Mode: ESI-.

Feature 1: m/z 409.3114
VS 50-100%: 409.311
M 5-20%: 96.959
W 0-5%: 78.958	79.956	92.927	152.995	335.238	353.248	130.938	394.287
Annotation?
Tentative composition C28H41O2-. This scan alone may not settle the call. Energy setting: 50.

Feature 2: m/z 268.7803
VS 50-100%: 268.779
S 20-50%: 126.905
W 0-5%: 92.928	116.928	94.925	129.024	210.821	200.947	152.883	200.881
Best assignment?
Likely inorganic or metal-containing ion. Energy setting: 20.

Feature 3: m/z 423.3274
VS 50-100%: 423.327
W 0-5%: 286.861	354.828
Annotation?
The ion is C29H43O2-. This scan alone may not settle the call. Energy setting: 10.

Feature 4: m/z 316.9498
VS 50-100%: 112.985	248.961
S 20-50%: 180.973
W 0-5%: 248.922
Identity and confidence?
Likely salt cluster ion: C5HO6F6Na2-. Energy setting: 10.

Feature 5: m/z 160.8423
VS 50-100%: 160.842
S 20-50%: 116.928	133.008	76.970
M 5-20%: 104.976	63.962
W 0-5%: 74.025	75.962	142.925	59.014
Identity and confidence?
Formula: undetermined. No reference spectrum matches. Energy setting: 30.

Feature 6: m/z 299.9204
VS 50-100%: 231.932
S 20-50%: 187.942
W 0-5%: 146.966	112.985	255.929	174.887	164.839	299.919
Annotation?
Candidate ion formulas, none certain: C8H9BrCl2NO2-, score 0.22. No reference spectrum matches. Energy setting: 10.

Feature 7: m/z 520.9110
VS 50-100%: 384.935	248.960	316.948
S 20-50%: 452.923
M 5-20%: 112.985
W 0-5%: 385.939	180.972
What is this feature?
Likely inorganic or metal-containing ion. Energy setting: 10.

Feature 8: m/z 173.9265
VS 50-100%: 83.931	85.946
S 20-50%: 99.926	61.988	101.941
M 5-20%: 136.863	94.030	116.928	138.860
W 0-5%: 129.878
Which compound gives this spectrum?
Likely inorganic or metal-containing ion. Energy setting: 40.

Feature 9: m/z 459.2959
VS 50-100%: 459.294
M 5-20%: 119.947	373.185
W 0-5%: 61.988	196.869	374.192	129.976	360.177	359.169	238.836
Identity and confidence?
Tentative composition C28H43O3S-. Energy setting: 40.

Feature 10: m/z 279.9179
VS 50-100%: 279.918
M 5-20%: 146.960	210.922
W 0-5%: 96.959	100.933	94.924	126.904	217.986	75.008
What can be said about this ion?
Likely O=S(=O)(NS(=O)(=O)C(F)(F)F)C(F)(F)F (C2HF6NO4S2, [M-H]-). Energy setting: 25.
Ranked candidates for C2HF6NO4S2 [M-H]-: O=S(=O)(NS(=O)(=O)C(F)(F)F)C(F)(F)F (0.89) | not listed (0.11)

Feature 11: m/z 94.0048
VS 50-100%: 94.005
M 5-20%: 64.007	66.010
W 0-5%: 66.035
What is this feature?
Ion C3N3O-, likely [M-H]- of C3HN3O; structure open. Energy setting: 15.

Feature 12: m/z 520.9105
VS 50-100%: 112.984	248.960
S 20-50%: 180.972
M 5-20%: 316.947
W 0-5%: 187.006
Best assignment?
Likely inorganic or metal-containing ion. Energy setting: 25.

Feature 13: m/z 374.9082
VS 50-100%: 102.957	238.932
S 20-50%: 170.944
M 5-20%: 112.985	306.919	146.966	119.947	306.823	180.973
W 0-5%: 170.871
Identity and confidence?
Likely inorganic or metal-containing ion. Energy setting: 15.

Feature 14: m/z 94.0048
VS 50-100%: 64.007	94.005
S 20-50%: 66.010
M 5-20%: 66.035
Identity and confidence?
Ion C3N3O-, likely [M-H]- of C3HN3O; structure open. Energy setting: 25.

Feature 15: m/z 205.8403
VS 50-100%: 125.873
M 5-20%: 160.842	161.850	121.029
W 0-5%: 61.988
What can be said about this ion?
Likely inorganic or metal-containing ion. Energy setting: 20.

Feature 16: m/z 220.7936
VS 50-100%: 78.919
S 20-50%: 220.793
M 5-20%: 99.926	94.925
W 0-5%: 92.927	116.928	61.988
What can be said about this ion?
Likely inorganic or metal-containing ion. Energy setting: 40.

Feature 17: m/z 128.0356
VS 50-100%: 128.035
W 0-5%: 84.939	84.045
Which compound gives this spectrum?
The ion is C5H6NO3-. This scan alone may not settle the call. Energy setting: 15.

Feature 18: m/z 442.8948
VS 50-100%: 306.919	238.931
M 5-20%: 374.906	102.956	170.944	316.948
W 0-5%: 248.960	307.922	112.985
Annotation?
Likely inorganic or metal-containing ion. Energy setting: 10.

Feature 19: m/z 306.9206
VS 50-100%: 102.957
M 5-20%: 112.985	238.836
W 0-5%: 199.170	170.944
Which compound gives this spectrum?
Likely inorganic or metal-containing ion. Energy setting: 25.

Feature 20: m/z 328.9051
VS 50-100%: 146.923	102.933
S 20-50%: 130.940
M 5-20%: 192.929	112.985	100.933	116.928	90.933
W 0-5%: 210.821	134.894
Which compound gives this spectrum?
Likely inorganic or metal-containing ion. Energy setting: 25.

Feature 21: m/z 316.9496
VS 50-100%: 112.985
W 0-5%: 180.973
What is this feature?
Likely salt cluster ion: C5HO6F6Na2-. This scan alone may not settle the call. Energy setting: 25.

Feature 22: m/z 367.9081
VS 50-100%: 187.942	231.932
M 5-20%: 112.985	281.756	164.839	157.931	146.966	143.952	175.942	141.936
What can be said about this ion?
Likely inorganic or metal-containing ion. Energy setting: 25.

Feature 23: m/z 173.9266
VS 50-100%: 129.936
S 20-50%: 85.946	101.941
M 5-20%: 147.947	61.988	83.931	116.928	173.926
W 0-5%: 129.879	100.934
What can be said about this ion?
Likely inorganic or metal-containing ion. Energy setting: 10.

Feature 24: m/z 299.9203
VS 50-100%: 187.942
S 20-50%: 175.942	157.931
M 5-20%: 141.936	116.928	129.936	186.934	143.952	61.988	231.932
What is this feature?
Likely inorganic or metal-containing ion. Energy setting: 25.

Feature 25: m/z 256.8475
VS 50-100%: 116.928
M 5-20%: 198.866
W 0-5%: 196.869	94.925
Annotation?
Likely inorganic or metal-containing ion. Energy setting: 30.

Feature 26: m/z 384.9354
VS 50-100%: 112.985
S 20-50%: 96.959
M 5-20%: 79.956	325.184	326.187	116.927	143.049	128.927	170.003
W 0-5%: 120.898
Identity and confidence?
Likely salt cluster ion: C6O6F9Na2-. This scan alone may not settle the call. Energy setting: 50.

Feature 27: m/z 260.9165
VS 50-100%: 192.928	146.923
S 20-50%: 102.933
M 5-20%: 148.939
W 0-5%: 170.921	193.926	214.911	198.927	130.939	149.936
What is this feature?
Likely inorganic or metal-containing ion. Energy setting: 10.

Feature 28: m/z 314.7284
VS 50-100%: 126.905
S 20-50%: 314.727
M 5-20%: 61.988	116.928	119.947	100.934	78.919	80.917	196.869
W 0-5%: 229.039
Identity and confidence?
Likely inorganic or metal-containing ion. Energy setting: 40.

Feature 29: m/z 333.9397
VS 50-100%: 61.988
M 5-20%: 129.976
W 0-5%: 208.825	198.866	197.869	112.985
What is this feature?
Likely salt cluster ion: C4H4NO11Na4-. Energy setting: 40.

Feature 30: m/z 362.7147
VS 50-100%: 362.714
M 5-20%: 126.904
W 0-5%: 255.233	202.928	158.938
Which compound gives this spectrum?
Likely inorganic or metal-containing ion. Energy setting: 30.

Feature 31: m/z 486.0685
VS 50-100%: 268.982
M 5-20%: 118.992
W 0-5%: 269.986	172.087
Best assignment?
Likely inorganic or metal-containing ion. Energy setting: 30.

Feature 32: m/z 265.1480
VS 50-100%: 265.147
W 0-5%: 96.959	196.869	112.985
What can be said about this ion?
Ion C12H25O4S-, likely [M-H]- of C12H26O4S; structure open. Energy setting: 20.

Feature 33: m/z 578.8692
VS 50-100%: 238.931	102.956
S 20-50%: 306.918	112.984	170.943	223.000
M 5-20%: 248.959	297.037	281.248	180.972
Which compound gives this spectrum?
Likely inorganic or metal-containing ion. Energy setting: 25.

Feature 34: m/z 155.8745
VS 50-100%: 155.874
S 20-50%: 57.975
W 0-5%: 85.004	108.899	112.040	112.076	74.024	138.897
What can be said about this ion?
Likely inorganic or metal-containing ion. Energy setting: 15.

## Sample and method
Source given for the study: Homo sapiens
Study: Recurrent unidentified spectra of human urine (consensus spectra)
